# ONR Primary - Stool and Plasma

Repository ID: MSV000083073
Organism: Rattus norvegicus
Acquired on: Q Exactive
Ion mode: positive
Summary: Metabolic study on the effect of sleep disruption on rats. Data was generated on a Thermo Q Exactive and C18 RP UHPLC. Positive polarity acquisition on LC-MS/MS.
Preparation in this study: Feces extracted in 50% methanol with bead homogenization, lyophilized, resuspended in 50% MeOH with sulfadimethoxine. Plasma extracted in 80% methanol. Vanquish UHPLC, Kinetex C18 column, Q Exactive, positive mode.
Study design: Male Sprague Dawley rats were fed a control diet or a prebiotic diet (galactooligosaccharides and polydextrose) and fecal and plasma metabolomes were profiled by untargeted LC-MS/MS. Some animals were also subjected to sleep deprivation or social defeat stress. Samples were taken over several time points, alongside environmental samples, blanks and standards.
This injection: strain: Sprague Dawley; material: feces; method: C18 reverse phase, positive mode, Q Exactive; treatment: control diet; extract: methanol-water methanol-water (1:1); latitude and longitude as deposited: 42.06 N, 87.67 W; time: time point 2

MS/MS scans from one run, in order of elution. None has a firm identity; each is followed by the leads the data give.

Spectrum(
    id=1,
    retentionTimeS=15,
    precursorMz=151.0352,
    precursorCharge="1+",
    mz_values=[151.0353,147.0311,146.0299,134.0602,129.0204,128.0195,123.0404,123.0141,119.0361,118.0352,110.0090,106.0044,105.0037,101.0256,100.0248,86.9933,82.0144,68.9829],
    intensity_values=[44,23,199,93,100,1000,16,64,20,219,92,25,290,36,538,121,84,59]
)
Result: Likely magnesium adduct ion: MgC5H7N2O2+. (p = 0.79)

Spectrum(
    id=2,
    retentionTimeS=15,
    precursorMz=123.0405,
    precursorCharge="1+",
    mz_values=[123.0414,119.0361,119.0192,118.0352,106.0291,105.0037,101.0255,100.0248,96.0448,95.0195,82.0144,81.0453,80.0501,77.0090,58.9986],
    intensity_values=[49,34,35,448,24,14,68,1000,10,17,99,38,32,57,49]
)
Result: Likely magnesium adduct ion: MgC4H7N2O+. (p = 0.89)

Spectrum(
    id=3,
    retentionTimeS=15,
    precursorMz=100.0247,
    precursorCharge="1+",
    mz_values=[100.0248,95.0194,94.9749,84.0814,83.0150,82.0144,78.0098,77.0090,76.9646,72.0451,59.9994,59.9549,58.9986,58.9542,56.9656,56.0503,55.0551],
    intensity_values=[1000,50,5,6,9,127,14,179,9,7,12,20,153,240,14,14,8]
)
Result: Likely magnesium adduct ion: MgC2H6NO2+. (p = 0.74)

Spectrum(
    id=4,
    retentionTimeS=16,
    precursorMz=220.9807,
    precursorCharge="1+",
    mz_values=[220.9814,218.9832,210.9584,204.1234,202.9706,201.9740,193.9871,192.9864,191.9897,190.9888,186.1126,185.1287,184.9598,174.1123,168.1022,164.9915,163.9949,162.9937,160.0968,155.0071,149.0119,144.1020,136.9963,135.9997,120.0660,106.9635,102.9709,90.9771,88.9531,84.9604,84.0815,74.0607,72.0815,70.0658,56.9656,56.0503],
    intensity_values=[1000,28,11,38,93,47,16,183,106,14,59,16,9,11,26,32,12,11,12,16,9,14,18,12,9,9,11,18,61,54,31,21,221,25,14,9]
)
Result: Mass differences fit H2O to 202.9706, CO to 192.9864.

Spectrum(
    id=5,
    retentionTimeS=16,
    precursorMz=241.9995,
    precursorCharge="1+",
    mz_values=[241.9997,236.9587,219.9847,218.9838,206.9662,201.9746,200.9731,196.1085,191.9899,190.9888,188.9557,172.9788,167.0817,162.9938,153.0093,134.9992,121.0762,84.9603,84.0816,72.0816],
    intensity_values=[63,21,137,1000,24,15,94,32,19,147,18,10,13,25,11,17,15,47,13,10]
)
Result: Reads as inorganic or metal-containing ion. (p = 0.80)

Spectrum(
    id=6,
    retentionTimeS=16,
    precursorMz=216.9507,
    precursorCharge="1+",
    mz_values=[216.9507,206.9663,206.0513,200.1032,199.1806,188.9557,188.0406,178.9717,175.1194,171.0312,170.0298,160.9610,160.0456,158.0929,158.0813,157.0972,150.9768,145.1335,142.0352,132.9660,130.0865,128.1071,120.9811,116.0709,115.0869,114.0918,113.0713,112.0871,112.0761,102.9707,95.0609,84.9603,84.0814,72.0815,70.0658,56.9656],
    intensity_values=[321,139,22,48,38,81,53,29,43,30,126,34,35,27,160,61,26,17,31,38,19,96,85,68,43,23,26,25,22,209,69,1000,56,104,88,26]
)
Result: Reads as inorganic or metal-containing ion. A better scan would help confirm this. (p = 0.78)

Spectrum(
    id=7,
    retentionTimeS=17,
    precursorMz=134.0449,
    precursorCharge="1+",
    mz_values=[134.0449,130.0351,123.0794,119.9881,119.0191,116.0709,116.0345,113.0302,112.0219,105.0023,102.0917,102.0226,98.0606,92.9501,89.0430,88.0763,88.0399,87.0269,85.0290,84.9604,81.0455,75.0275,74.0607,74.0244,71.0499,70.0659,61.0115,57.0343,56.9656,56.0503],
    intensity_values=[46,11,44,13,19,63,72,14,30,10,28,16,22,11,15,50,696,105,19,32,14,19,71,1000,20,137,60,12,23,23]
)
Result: Likely Aspartic acid, NC(CC(=O)O)C(=O)O (C4H7NO4, [M+H]+). Class: Carboxylic acids and derivatives. (p = 0.84).
Candidates for C4H7NO4 [M+H]+, with the chance of each: Aspartic acid, NC(CC(=O)O)C(=O)O, p=0.84; other, p=0.16
Fragment ions: m/z 74.0244 C2H4NO2+ loss of C2H4O2; m/z 88.0399 C3H6NO2+ loss of CH2O2; m/z 116.0345 C4H6NO3+ loss of H2O; m/z 134.0449 C4H8NO4+ (precursor)

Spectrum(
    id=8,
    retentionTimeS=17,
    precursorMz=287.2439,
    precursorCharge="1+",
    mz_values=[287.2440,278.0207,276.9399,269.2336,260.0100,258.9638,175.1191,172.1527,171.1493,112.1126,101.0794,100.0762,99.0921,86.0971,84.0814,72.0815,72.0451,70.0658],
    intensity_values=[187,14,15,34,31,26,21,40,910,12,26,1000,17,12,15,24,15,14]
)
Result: Likely N1,N12-Diacetylspermine, CC(=O)NCCCNCCCCNCCCNC(C)=O (C14H30N4O2, [M+H]+). (p = 0.73).
Candidates for C14H30N4O2 [M+H]+, with the chance of each: N1,N12-Diacetylspermine, CC(=O)NCCCNCCCCNCCCNC(C)=O, p=0.73; other, p=0.27
Fragment ions: m/z 100.0762 C5H10NO+ (piece *CCCNC(C)=O); m/z 171.1493 C9H19N2O+ (piece *CCCCNCCCNC(C)=O); m/z 287.2440 C14H31N4O2+ (precursor)

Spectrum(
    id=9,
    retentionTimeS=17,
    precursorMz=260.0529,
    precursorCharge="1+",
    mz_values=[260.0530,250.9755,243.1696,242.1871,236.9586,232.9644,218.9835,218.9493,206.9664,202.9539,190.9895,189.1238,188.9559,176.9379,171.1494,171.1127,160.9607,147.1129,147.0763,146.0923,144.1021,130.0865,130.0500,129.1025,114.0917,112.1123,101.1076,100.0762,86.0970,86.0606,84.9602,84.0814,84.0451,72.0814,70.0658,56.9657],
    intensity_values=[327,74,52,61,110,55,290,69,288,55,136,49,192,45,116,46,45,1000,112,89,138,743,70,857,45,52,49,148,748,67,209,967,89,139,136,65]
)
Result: Best ion formula, uncertain: C8H15KNO6+. Another ion of the same compound would help confirm this.

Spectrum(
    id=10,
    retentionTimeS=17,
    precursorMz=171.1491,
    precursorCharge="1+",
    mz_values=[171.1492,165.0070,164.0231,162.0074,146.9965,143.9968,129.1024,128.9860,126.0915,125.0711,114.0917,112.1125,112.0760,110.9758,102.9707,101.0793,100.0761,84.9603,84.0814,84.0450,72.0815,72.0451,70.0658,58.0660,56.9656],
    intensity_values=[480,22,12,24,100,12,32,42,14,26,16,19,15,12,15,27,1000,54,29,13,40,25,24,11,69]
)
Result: Ion C9H19N2O+, likely [M+H]+ of C9H18N2O; structure open. (p = 0.71).
Candidates for C9H18N2O [M+H]+, with the chance of each: N-(3-pyrrolidin-1-ylpropyl)acetamide, CC(=O)NCCCN1CCCC1 (in silico), p=0.11; other, p=0.89
Fragment ions: m/z 100.0761 C5H10NO+ loss of C4H9N; m/z 171.1492 C9H19N2O+ (precursor)

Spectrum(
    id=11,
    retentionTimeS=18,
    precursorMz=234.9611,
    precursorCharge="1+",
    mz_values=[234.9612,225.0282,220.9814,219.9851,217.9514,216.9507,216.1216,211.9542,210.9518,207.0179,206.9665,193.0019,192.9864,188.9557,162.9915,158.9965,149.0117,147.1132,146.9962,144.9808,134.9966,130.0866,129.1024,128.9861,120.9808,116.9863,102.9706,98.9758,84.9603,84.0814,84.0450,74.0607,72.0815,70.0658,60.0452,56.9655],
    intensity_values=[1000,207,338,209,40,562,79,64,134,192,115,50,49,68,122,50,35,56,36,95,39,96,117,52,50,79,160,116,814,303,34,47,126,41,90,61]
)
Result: Likely calcium adduct ion: CaC8H5NO3S+. (p = 0.66)

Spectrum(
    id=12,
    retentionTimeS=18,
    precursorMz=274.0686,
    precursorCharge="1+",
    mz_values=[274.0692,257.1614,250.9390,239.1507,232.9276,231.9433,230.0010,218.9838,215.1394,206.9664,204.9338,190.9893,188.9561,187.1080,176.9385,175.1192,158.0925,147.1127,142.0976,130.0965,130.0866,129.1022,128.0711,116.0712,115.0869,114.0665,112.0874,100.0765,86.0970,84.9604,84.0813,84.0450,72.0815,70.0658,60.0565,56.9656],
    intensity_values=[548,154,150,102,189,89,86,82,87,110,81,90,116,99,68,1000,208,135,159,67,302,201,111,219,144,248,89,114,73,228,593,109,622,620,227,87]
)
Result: Best ion formula, uncertain: C9H17KNO6+. Another ion of the same compound would help confirm this.

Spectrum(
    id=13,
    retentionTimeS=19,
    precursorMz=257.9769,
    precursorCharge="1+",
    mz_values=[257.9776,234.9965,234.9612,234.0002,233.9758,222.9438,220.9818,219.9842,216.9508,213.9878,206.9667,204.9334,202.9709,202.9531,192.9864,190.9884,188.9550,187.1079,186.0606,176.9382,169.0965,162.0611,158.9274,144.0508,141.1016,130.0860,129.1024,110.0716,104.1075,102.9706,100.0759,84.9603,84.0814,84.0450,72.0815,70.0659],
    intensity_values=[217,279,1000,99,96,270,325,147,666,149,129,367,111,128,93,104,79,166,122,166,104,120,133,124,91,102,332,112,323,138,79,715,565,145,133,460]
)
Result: Reads as inorganic or metal-containing ion. A better scan would help confirm this. (p = 0.78)

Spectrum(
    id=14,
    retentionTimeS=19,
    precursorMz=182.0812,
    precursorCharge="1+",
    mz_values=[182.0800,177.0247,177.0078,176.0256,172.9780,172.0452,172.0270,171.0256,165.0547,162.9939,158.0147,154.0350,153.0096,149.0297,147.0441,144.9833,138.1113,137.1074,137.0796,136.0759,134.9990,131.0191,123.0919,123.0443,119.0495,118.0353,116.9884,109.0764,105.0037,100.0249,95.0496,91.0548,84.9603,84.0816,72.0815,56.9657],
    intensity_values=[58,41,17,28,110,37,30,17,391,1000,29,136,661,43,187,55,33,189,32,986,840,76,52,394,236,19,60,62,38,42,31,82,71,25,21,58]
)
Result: Likely Tyrosine, NC(Cc1ccc(O)cc1)C(=O)O (C9H11NO3, [M+H]+). Much of the strong signal is not assigned to this ion.

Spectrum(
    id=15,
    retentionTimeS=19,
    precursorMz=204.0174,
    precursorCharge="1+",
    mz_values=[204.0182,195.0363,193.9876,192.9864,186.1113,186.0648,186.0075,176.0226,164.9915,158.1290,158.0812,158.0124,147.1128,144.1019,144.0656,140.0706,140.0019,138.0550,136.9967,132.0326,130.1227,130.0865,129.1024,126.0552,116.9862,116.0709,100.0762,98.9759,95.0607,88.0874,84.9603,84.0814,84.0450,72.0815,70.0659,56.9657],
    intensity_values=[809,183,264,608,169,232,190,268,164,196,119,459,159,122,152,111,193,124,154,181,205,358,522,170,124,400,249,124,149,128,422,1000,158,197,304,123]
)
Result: Mass differences fit H2O to 186.0075, CO to 176.0226, CH2O2 to 158.0124, CH2O2 + H2O to 140.0019. Low-mass fragments fit 95.0607 C5H7N2+, 84.0450 C4H6NO+. Often a marker: 84.0450 (glutamate or glutamine fragment); isomers are possible.
